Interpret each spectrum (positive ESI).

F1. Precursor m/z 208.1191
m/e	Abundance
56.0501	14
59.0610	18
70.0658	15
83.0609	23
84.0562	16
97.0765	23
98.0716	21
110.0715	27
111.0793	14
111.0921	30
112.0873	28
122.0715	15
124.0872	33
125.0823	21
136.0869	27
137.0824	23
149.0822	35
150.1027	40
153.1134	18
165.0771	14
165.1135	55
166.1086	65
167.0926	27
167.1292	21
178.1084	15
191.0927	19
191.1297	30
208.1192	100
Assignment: Tentative composition C9H14N5O+. Confidence 0.61. Retention time: 1112 s.
Annotated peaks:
- m/z 56.0501 C3H6N+
- m/z 59.0610 C2H7N2+
- m/z 70.0658 C4H8N+
- m/z 83.0609 C4H7N2+
- m/z 84.0562 C3H6N3+
- m/z 97.0765 C5H9N2+
- m/z 98.0716 C4H8N3+
- m/z 110.0715 C5H8N3+ (loss of C4H6N2O)
- m/z 111.0921 C6H11N2+ (loss of C3H3N3O)
- m/z 112.0873 C5H10N3+ (loss of C4H4N2O)
- m/z 122.0715 C6H8N3+ (loss of C3H6N2O)
- m/z 124.0872 C6H10N3+ (loss of C3H4N2O)
- m/z 125.0823 C5H9N4+ (loss of C4H5NO)
- m/z 136.0869 C7H10N3+ (loss of C2H4N2O)
- m/z 137.0824 C6H9N4+ (loss of C3H5NO)
- m/z 149.0822 C7H9N4+ (loss of C2H5NO)
- m/z 150.1027 C8H12N3+ (loss of CH2N2O)
- m/z 153.1134 C7H13N4+ (loss of C2HNO)
- m/z 165.0771 C7H9N4O+ (loss of C2H5N)
- m/z 165.1135 C8H13N4+ (loss of HNCO)
- m/z 166.1086 C7H12N5+ (loss of C2H2O)
- m/z 167.0926 C7H11N4O+ (loss of C2H3N)
- m/z 178.1084 C8H12N5+ (loss of CH2O)
- m/z 191.0927 C9H11N4O+ (loss of NH3)
- m/z 208.1192 C9H14N5O+ precursor

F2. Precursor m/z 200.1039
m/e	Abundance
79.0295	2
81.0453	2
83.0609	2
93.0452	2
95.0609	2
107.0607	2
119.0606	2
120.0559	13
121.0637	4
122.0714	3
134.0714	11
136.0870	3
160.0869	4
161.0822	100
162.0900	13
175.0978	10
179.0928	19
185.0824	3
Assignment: By mass alone: 134.0714 C7H8N3+. Retention time: 1108 s.

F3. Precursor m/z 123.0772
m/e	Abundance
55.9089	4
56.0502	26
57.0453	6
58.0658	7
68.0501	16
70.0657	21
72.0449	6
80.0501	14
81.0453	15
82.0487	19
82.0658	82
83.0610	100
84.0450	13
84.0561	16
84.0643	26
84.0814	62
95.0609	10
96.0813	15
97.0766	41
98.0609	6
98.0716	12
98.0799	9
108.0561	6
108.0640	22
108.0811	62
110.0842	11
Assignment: By mass alone: 70.0657 C4H8N+, 58.0658 C3H8N+, 57.0453 C2H5N2+, 56.0502 C3H6N+. Possible markers: 70.0657 (proline immonium). Retention time: 1102 s.

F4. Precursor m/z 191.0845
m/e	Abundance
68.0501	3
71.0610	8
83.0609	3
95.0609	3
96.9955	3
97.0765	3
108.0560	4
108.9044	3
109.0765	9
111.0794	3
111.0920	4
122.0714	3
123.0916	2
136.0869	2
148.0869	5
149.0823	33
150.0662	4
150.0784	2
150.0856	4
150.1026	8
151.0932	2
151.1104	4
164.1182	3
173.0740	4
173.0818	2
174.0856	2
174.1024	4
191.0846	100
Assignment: Neutral losses: H2O to 173.0740. By mass alone: 111.0920 C6H11N2+, 97.0765 C5H9N2+, 83.0609 C4H7N2+, 71.0610 C3H7N2+, 68.0501 C4H6N+. Retention time: 1108 s.

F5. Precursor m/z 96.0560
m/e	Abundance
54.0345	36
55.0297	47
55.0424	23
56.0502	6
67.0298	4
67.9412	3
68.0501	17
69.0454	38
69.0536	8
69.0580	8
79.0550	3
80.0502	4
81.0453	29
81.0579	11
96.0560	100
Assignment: Tentative composition C4H6N3+. Confidence 0.70. Retention time: 1104 s.
Annotated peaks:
- m/z 54.0345 C3H4N+ (loss of CH2N2)
- m/z 55.0297 C2H3N2+ (loss of C2H3N)
- m/z 56.0502 C3H6N+ (loss of CN2)
- m/z 67.0298 C3H3N2+ (loss of CH3N)
- m/z 69.0454 C3H5N2+ (loss of HCN)
- m/z 96.0560 C4H6N3+ precursor
Structure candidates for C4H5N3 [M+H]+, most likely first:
- 14% 2-aminopyrimidine, Nc1ncccn1
- 86% something else

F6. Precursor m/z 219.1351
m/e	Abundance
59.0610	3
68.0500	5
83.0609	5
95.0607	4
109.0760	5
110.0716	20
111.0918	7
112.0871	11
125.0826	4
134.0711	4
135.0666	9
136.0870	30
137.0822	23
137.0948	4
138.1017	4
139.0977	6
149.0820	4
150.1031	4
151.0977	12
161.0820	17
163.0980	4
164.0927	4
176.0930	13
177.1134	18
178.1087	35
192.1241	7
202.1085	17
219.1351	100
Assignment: Tentative composition C10H15N6+. Confidence 0.74. Retention time: 1104 s.
Annotated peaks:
- m/z 59.0610 C2H7N2+
- m/z 68.0500 C4H6N+
- m/z 83.0609 C4H7N2+
- m/z 95.0607 C5H7N2+
- m/z 109.0760 C6H9N2+
- m/z 110.0716 C5H8N3+
- m/z 111.0918 C6H11N2+
- m/z 112.0871 C5H10N3+
- m/z 125.0826 C5H9N4+ (loss of C5H6N2)
- m/z 134.0711 C7H8N3+ (loss of C3H7N3)
- m/z 135.0666 C6H7N4+ (loss of C4H8N2)
- m/z 136.0870 C7H10N3+ (loss of C3H5N3)
- m/z 137.0822 C6H9N4+ (loss of C4H6N2)
- m/z 137.0948 C7H11N3+•
- m/z 139.0977 C6H11N4+ (loss of C4H4N2)
- m/z 149.0820 C7H9N4+ (loss of C3H6N2)
- m/z 150.1031 C8H12N3+ (loss of C2H3N3)
- m/z 151.0977 C7H11N4+ (loss of C3H4N2)
- m/z 161.0820 C8H9N4+ (loss of C2H6N2)
- m/z 163.0980 C8H11N4+ (loss of C2H4N2)
- m/z 164.0927 C7H10N5+ (loss of C3H5N)
- m/z 176.0930 C8H10N5+ (loss of C2H5N)
- m/z 178.1087 C8H12N5+ (loss of C2H3N)
- m/z 192.1241 C9H14N5+ (loss of HCN)
- m/z 202.1085 C10H12N5+ (loss of NH3)
- m/z 219.1351 C10H15N6+ precursor

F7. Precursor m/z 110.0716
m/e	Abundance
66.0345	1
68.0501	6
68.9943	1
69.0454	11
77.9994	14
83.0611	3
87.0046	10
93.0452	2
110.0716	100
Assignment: Composition C5H8N3+; not identified further. Retention time: 1107 s.

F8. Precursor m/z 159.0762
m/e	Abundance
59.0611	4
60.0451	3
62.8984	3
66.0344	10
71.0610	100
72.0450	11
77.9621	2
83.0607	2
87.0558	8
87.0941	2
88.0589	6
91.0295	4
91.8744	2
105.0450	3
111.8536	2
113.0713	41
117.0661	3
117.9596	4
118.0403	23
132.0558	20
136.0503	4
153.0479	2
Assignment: Neutral losses: CH2O2 to 113.0713. Candidate ion formulas, none certain: C6H11N2O3+ (63% of fragment height). If right, neutral C6H10N2O3, [M+H]+. If C6H11N2O3+: fragment formulas: 113.0713 C5H9N2O+, 91.0295 C5H3N2+, 87.0558 C3H7N2O+, 72.0450 C3H6NO+, 71.0610 C3H7N2+, 66.0344 C4H4N+. Retention time: 1112 s.

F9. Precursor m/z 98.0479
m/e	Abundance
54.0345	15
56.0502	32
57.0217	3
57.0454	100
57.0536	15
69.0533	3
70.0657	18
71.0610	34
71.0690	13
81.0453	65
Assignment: By mass alone: 81.0453 C4H5N2+, 57.0454 C2H5N2+, 56.0502 C3H6N+, 54.0345 C3H4N+. Retention time: 1103 s.

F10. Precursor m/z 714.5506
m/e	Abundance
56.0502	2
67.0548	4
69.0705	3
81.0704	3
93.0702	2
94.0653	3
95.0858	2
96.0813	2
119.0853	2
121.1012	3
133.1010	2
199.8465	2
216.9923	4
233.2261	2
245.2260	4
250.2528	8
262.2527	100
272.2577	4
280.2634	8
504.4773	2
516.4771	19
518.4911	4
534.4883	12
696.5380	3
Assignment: Composition C40H76NO9+; not identified further. Retention time: 1102 s.

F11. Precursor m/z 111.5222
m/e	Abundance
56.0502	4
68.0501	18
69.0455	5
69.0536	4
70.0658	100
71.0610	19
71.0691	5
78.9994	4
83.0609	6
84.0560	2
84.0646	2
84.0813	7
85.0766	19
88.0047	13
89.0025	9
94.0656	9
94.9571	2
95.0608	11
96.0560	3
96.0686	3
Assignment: Unknown. Retention time: 1101 s.

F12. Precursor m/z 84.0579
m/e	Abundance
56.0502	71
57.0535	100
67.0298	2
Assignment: Ion C3H6N3+, likely [M+H]+ of C3H5N3; structure open. Retention time: 1104 s.

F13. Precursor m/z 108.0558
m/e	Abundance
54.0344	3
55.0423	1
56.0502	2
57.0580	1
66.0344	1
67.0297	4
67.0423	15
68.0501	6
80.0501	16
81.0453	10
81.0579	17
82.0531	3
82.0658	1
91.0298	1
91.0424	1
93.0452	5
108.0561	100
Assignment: Ion C5H6N3+, likely [M+H]+ of C5H5N3; structure open. Retention time: 1111 s.

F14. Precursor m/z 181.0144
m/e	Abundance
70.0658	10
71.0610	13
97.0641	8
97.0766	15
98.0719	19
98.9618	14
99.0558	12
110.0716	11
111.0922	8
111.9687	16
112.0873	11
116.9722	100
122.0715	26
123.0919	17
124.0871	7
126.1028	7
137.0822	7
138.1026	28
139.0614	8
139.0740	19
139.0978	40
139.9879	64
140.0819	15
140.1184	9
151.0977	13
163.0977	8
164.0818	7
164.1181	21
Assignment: Reads as nickel adduct ion (NiC6H9N3+). Confidence 0.55. Retention time: 1110 s.

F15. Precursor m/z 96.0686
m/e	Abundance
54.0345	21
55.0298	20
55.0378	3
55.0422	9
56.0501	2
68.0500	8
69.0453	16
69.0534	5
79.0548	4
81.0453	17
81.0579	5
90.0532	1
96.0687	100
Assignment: By mass alone: 81.0453 C4H5N2+, 69.0453 C3H5N2+, 68.0500 C4H6N+, 56.0501 C3H6N+, 55.0298 C2H3N2+, 54.0345 C3H4N+. Retention time: 1107 s.

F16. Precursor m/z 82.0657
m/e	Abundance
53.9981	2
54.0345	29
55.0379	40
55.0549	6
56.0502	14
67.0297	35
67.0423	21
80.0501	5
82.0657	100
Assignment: Ion C5H8N+, likely [M+H]+ of C5H7N; structure open. Retention time: 1106 s.

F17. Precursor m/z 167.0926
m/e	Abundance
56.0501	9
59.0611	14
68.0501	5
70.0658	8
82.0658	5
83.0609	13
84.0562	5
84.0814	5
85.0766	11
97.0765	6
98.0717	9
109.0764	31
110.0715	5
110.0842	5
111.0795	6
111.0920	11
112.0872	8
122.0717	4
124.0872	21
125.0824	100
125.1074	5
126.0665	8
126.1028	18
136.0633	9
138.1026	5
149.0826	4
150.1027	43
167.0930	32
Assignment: Ion C7H11N4O+, likely [M+H]+ of C7H10N4O; structure open. Class: Organonitrogen compounds. Confidence 0.88. Retention time: 1113 s.
Annotated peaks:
- m/z 56.0501 C3H6N+
- m/z 59.0611 C2H7N2+
- m/z 68.0501 C4H6N+ (loss of C3H5N3O)
- m/z 70.0658 C4H8N+ (loss of C3H3N3O)
- m/z 82.0658 C5H8N+ (loss of C2H3N3O)
- m/z 83.0609 C4H7N2+ (loss of C3H4N2O)
- m/z 84.0562 C3H6N3+ (loss of C4H5NO)
- m/z 84.0814 C5H10N+ (loss of C2HN3O)
- m/z 85.0766 C4H9N2+ (loss of C3H2N2O)
- m/z 97.0765 C5H9N2+ (loss of C2H2N2O)
- m/z 98.0717 C4H8N3+ (loss of C3H3NO)
- m/z 109.0764 C6H9N2+ (loss of CH2N2O)
- m/z 110.0715 C5H8N3+ (loss of C2H3NO)
- m/z 111.0920 C6H11N2+ (loss of CN2O)
- m/z 112.0872 C5H10N3+ (loss of C2HNO)
- m/z 122.0717 C6H8N3+ (loss of CH3NO)
- m/z 124.0872 C6H10N3+ (loss of HNCO)
- m/z 125.0824 C5H9N4+ (loss of C2H2O)
- m/z 126.0665 C5H8N3O+ (loss of C2H3N)
- m/z 167.0930 C7H11N4O+ precursor
Structure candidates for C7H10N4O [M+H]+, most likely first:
- 9% CC(=O)Nc1nc(C)nc(C)n1 (in silico)
- 5% CC(=O)Nc1nnc(C)c(C)n1 (in silico)
- 4% N-(4-amino-2-methylpyrimidin-5-yl)acetamide, CC(=O)Nc1cnc(C)nc1N
- 82% something else

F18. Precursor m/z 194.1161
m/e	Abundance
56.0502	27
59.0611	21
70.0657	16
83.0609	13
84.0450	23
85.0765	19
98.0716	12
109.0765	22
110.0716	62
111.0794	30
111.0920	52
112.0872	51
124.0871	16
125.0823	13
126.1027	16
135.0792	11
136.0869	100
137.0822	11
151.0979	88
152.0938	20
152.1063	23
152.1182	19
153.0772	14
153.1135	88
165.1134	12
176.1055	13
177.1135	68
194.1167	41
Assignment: Neutral losses: H2O to 176.1055, C2H2O to 152.1063. By mass alone: 153.1135 C7H13N4+, 152.1182 C8H14N3+, 152.0938 C6H10N5+, 136.0869 C7H10N3+, 126.1027 C6H12N3+, 125.0823 C5H9N4+, 124.0871 C6H10N3+, 85.0765 C4H9N2+, 84.0450 C4H6NO+, 70.0657 C4H8N+, 59.0611 C2H7N2+, 56.0502 C3H6N+. Possible markers: 84.0450 (glutamate or glutamine fragment), 70.0657 (proline immonium). Retention time: 1108 s.

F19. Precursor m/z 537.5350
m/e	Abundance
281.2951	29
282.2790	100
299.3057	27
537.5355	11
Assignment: Composition C34H69N2O2+; not identified further. Retention time: 1112 s.

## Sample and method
Mass spectrometer: Q Exactive
Sample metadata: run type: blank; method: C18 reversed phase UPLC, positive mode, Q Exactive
Dataset: Massive Cotton pos gutcontent faeces
